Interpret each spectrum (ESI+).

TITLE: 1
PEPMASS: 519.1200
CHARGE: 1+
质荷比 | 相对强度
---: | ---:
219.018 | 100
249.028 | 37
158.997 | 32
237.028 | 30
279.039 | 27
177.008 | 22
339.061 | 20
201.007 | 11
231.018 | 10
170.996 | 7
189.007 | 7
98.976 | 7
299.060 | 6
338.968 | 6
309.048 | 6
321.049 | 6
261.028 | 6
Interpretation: Ranked ion formulas (unconfirmed): C21H29O11P2+ (score 0.17, explains 97%). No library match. RT = 0.3 min

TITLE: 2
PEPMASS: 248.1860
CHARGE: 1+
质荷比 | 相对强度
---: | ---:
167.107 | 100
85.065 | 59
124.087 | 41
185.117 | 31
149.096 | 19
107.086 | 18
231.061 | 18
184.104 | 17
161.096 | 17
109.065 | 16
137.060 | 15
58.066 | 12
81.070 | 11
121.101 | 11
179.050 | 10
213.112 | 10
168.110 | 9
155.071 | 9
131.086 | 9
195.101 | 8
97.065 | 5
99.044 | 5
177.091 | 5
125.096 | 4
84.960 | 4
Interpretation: Likely formula C12H22O4 ([M+NH4]+, ion C12H26NO4+). (p = 0.81). RT = 1.5 min.
Fragment ions: 185.117 C10H17O3+ | 167.107 C10H15O2+ | 149.096 C10H13O+ | 131.086 C10H11+ | 125.096 C8H13O+ | 121.101 C9H13+ | 109.065 C7H9O+ | 107.086 C8H11+ | 99.044 C5H7O2+ | 97.065 C6H9O+ | 85.065 C5H9O+ | 81.070 C6H9+

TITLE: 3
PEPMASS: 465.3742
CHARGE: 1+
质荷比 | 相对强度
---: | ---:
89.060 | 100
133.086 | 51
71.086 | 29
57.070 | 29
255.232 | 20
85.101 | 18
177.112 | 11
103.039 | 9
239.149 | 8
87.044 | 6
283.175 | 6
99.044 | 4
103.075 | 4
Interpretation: Fragments with one fitting formula: 103.039 C4H7O3+, 89.060 C4H9O2+, 87.044 C4H7O2+, 85.101 C6H13+, 71.086 C5H11+, 57.070 C4H9+. Possible markers: 89.060 (polyethylene glycol unit). Formula: undetermined. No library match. RT = 4.9 min

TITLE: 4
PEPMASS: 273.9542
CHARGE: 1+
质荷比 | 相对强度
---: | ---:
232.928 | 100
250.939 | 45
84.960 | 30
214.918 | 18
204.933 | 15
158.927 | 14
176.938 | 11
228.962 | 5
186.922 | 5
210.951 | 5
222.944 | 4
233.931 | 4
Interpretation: Reads as inorganic or metal-containing ion. (p = 0.80). RT = 9.0 min

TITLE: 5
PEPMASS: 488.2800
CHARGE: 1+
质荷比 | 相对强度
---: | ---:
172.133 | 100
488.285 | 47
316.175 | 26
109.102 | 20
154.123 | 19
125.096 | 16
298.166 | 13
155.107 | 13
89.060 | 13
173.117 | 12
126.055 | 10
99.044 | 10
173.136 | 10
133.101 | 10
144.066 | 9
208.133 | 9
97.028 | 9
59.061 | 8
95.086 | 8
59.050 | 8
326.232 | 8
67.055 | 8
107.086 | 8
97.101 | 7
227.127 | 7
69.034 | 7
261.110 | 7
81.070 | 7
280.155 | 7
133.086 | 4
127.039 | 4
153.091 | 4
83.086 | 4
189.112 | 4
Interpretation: Fragments with one fitting formula: 155.107 C9H15O2+, 144.066 C6H10NO3+, 133.101 C10H13+, 126.055 C6H8NO2+, 125.096 C8H13O+, 109.102 C8H13+, 107.086 C8H11+, 99.044 C5H7O2+, 97.101 C7H13+, 95.086 C7H11+, 89.060 C4H9O2+, 81.070 C6H9+, 69.034 C4H5O+, 67.055 C5H7+, 59.061 C2H7N2+, 59.050 C3H7O+. Formula: undetermined. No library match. RT = 2.9 min

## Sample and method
Species: Homo sapiens
MS platform: Q Exactive
Method: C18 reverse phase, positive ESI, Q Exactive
Extract: ethanol-water (9:1)
Material: arm skin swab
Time: day 5
Accession: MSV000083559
